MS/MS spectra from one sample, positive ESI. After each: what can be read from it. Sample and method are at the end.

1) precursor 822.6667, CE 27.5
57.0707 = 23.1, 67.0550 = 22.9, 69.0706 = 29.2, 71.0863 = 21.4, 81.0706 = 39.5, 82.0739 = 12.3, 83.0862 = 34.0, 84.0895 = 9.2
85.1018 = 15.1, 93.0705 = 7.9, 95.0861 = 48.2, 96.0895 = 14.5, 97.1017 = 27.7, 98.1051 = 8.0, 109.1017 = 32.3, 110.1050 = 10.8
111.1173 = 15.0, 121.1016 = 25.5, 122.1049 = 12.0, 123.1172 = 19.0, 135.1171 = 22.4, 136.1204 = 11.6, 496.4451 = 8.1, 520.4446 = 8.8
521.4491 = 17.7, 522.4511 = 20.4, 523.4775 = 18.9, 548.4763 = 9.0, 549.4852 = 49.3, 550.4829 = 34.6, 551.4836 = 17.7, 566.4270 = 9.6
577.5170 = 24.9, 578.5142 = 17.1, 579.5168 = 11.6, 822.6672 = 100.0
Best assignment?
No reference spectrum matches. Formula: undetermined. By mass alone: 95.0861 C7H11+, 83.0862 C6H11+, 81.0706 C6H9+. The spectrum may be mixed. Retention 1097 s.

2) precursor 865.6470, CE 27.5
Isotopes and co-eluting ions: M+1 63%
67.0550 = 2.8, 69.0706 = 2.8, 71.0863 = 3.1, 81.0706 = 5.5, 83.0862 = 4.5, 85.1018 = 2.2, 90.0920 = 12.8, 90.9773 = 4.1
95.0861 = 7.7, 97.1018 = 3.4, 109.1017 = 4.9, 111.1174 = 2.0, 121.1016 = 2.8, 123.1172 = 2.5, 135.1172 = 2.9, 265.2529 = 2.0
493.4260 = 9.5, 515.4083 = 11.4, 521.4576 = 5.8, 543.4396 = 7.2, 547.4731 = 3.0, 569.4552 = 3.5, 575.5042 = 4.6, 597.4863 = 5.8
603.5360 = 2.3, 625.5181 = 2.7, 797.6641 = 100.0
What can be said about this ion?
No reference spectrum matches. Formula: undetermined. By mass alone: 95.0861 C7H11+, 90.0920 C4H12NO+, 81.0706 C6H9+. Retention 1100 s.

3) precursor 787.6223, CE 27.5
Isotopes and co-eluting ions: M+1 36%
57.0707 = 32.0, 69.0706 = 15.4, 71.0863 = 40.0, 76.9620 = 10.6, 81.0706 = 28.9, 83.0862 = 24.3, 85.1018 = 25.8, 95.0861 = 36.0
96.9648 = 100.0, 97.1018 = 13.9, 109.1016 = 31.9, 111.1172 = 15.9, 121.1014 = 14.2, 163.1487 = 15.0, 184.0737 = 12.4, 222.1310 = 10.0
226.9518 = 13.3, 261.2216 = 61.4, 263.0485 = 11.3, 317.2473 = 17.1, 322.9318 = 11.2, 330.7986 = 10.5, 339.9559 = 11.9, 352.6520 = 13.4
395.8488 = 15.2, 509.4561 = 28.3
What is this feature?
Composition C47H88KO6+; not identified further. Class: Glycerolipids. Another ion of the same compound would help confirm this. Retention 1103 s.

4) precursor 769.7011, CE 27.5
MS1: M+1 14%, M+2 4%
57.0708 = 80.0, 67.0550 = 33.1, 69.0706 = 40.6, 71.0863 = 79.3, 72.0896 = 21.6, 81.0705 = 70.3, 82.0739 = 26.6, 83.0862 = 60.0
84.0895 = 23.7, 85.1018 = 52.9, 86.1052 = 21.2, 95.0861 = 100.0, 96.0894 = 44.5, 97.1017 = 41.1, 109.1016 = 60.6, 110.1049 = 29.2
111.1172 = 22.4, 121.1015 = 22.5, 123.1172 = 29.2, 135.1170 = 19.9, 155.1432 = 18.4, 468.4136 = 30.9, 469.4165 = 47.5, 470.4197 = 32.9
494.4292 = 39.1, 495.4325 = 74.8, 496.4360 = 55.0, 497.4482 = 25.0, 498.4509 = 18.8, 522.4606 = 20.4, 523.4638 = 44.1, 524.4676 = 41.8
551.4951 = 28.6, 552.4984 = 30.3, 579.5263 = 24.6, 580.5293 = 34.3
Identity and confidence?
Tentative composition C46H93N2O6+. Another ion of the same compound would help confirm this. Retention 1112 s.

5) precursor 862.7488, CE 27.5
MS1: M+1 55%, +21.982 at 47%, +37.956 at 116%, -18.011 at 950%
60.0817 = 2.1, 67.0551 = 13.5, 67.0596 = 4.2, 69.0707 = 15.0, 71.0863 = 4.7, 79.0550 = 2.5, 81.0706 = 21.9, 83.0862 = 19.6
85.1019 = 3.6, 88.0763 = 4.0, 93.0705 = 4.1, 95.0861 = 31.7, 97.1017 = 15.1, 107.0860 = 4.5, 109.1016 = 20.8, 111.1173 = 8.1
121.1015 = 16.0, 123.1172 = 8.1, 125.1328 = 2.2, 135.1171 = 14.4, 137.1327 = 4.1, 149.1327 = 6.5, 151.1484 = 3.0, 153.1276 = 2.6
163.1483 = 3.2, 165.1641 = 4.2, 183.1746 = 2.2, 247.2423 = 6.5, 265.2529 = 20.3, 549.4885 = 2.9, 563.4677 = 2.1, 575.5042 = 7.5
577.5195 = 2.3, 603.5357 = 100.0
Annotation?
Tentative composition C53H100NO7+. Another ion of the same compound would help confirm this. Retention 1096 s.

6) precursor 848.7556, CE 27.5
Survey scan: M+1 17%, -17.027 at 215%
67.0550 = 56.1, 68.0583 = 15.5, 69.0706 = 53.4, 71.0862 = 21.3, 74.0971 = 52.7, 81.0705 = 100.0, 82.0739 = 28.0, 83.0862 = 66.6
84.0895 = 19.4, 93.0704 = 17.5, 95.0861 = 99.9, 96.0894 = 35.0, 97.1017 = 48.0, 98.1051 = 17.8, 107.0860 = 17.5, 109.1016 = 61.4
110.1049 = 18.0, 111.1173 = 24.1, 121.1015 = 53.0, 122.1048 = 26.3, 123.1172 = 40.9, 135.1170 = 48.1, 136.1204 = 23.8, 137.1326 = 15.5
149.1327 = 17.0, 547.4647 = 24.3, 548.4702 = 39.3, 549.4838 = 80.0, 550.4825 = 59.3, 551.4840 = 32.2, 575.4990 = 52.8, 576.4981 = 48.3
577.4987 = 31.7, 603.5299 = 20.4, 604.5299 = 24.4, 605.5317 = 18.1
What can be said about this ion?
Tentative composition C53H100NO6+. The selected precursor is its M+2 isotope peak. Retention 1103 s.

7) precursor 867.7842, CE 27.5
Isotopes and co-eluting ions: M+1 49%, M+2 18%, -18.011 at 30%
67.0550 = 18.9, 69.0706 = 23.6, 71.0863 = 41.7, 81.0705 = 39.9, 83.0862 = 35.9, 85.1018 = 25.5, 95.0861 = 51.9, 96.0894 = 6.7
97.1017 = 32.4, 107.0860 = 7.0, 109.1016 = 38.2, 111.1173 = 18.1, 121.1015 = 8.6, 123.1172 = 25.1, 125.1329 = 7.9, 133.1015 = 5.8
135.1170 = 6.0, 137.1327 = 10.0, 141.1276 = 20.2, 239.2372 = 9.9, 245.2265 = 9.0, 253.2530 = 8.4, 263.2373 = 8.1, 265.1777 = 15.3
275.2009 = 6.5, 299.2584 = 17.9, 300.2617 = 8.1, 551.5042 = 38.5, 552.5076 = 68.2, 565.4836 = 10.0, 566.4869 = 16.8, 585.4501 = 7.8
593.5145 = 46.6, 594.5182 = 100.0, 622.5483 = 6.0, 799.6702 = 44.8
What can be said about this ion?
Tentative composition C53H104NO7+. Class: Glycerolipids. The selected precursor is its M+1 isotope peak. Retention 1097 s.

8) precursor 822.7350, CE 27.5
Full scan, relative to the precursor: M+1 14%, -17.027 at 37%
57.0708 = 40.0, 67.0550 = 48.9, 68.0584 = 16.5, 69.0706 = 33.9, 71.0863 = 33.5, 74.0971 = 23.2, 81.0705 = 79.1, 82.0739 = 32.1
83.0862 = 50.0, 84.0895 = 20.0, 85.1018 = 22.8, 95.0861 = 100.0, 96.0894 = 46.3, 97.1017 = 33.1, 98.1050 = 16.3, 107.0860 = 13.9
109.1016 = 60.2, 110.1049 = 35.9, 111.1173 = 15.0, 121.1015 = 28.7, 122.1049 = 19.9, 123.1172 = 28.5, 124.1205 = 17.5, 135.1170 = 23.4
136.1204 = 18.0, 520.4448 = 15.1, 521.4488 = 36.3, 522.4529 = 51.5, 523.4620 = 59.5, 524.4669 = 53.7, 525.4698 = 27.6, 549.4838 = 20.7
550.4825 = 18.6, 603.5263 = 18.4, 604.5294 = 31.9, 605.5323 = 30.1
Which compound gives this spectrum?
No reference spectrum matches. Formula: undetermined. By mass alone: 109.1016 C8H13+, 95.0861 C7H11+, 81.0705 C6H9+. Retention 1106 s.

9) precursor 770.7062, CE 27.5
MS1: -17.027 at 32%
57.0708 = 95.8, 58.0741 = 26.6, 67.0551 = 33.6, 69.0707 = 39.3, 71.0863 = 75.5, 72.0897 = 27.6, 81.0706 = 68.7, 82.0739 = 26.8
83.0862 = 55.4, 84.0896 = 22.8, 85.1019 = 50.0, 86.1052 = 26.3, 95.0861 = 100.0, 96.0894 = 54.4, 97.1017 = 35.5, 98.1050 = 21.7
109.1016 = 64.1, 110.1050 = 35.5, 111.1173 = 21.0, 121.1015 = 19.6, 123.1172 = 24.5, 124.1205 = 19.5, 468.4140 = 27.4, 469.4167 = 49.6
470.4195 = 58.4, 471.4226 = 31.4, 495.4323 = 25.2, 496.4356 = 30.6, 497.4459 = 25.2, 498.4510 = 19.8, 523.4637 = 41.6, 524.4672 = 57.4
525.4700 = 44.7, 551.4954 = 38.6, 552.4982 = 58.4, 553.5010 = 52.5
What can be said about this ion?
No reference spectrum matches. Formula: undetermined. By mass alone: 95.0861 C7H11+, 81.0706 C6H9+, 71.0863 C5H11+. Retention 1105 s.

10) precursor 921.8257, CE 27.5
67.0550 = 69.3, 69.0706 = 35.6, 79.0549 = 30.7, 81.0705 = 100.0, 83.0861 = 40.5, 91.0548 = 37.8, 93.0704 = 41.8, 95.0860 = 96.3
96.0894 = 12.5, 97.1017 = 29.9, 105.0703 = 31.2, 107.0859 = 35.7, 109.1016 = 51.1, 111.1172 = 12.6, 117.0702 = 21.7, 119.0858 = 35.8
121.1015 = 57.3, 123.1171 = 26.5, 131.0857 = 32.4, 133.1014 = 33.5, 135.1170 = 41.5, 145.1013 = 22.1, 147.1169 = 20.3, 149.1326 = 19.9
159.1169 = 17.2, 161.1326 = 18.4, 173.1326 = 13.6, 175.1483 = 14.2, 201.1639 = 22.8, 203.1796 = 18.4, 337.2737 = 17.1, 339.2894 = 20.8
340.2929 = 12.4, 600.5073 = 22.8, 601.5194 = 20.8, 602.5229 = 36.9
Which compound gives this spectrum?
Tentative composition C61H109O5+. The spectrum may be mixed. Retention 1108 s.

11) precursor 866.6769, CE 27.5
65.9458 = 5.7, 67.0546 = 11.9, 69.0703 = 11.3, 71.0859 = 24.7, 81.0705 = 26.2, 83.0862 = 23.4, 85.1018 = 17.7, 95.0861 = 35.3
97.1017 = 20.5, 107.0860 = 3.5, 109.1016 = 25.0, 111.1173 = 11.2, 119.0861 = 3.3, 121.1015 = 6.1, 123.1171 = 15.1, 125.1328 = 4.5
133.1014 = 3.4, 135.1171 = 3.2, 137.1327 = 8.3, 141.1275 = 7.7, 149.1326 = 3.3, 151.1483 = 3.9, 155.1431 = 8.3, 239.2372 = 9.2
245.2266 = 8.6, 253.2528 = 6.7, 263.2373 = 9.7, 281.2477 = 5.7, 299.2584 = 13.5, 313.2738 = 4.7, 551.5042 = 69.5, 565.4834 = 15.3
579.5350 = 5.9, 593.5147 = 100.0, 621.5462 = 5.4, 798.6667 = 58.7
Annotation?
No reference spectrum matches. Formula: undetermined. By mass alone: 109.1016 C8H13+, 95.0861 C7H11+, 81.0705 C6H9+. The spectrum may be mixed. Retention 1105 s.

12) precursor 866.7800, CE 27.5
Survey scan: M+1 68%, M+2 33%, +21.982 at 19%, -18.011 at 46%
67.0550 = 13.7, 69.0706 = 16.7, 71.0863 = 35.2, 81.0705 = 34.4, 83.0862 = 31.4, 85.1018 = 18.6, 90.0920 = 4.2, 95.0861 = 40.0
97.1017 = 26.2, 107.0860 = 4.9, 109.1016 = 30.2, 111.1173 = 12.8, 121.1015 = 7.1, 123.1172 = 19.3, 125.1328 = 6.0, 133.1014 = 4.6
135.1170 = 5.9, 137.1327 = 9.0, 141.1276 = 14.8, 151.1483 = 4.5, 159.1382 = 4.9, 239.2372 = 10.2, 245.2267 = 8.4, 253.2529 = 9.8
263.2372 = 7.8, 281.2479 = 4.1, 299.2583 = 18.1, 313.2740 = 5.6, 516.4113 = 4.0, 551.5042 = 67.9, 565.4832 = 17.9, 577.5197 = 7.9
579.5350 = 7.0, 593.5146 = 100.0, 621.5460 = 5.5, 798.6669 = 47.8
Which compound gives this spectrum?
Tentative composition C53H104NO7+. Retention 1096 s.

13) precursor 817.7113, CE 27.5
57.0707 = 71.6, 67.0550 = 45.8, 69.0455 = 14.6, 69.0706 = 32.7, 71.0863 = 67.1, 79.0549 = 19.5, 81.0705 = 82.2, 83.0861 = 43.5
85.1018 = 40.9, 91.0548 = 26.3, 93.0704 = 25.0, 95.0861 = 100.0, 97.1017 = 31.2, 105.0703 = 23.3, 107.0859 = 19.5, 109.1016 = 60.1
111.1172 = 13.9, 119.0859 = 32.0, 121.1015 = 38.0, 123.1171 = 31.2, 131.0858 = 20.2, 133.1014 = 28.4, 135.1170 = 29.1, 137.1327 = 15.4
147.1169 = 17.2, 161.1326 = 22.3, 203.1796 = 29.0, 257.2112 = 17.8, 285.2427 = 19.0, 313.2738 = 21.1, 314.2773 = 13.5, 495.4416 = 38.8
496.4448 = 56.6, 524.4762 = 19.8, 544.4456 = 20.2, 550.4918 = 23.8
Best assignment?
Tentative composition C51H94NO6+. Retention 1102 s.

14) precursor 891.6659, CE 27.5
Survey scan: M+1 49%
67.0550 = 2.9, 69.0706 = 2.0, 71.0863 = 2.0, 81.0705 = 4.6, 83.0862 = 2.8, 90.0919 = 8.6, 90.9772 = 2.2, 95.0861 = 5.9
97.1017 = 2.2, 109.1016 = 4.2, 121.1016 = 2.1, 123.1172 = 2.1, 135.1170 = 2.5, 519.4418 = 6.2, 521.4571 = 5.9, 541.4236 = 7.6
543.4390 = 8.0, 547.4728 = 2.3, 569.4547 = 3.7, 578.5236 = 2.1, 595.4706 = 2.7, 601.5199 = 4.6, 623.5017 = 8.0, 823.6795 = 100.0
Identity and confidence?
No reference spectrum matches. Formula: undetermined. By mass alone: 95.0861 C7H11+, 90.0919 C4H12NO+. Retention 1107 s.

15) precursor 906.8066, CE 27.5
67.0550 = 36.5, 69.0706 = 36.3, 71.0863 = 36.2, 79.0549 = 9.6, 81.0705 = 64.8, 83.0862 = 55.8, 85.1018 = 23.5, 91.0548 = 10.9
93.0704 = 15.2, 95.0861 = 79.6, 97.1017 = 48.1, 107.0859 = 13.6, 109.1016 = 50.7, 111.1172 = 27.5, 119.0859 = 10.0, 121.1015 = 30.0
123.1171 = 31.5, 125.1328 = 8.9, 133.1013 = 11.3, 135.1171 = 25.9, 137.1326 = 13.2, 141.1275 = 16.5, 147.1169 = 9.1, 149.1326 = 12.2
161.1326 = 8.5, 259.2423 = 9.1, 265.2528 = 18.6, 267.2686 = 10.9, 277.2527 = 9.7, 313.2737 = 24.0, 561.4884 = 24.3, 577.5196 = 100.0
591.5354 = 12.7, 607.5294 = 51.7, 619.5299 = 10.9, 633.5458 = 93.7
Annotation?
Tentative composition C56H106NO7+. The spectrum may be mixed. Retention 1108 s.

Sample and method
Sample origin: Homo sapiens
MS platform: Thermo Q Exactive Orbitrap
Material: adipose tissue
Extract: hexane phase (neutral lipids)
Clinical group: healthy
This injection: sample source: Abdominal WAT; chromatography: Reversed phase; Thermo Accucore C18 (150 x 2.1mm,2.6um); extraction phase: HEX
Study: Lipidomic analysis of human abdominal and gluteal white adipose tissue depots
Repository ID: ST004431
